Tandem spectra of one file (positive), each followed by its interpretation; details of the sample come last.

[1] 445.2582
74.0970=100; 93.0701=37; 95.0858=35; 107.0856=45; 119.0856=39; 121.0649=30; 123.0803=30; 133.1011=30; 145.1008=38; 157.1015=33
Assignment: Ion formula probably C26H37O6+. Observed at 574 s.

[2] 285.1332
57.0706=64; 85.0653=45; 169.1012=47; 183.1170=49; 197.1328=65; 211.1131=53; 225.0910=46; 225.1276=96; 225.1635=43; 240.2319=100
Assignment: Ion formula probably C14H21O6+. Observed at 576 s.

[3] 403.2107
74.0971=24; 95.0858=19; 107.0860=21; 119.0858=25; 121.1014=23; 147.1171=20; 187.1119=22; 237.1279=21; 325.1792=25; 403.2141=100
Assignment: Ion formula probably C23H31O6+. A better scan would help confirm this. Observed at 575 s.

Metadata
Source given for the study: environmental samples
Mass spectrometer: Q Exactive HF
Preparation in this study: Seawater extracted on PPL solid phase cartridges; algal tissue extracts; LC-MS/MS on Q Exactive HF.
Sample metadata: extract: PPL solid phase extraction; setting: kelp forest site 1; water position: Benthos; material: seawater dissolved organic matter
Dataset: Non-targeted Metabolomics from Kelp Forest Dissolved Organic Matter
